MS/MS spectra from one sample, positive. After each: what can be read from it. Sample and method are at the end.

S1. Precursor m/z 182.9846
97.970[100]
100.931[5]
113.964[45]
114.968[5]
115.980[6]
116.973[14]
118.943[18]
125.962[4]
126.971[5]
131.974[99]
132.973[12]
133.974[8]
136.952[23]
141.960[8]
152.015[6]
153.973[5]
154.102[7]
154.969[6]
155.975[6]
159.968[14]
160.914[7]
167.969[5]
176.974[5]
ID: Likely inorganic or metal-containing ion. Elutes at 13.0 min.

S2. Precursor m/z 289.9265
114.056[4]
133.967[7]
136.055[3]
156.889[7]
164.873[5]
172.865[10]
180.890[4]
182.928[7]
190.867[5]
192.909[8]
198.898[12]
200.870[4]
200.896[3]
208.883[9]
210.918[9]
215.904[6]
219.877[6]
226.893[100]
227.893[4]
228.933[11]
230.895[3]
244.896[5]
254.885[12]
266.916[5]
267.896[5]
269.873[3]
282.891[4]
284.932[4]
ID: Likely inorganic or metal-containing ion. Elutes at 12.7 min.

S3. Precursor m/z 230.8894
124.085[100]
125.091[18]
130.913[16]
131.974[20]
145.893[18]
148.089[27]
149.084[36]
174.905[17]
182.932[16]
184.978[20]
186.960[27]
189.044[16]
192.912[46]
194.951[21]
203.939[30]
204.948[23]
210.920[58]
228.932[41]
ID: Likely inorganic or metal-containing ion. Elutes at 12.7 min.

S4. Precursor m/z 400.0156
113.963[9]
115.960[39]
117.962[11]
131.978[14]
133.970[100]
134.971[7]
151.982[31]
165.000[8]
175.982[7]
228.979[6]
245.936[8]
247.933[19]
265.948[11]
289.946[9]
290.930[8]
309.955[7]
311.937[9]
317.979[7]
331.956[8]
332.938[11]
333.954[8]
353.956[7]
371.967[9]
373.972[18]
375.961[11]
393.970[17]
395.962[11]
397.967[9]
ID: Likely inorganic or metal-containing ion. Elutes at 13.2 min.

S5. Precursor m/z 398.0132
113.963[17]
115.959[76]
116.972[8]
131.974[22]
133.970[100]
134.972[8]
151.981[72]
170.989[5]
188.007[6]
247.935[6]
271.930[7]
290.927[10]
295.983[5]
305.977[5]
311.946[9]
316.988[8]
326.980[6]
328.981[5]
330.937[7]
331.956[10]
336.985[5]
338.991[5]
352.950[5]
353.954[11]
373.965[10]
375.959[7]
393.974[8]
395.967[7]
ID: Likely inorganic or metal-containing ion. Elutes at 12.9 min.

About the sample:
Organism listed for the study: Chordata
MS platform: maXis
Sample metadata: health: no disease reported; extract: methanol (100%); method: C18 reverse phase, ESI positive, maXis Impact HD; material: feces (bile acid extract); animal group: birds
Study: TEST Bile Acids
Repository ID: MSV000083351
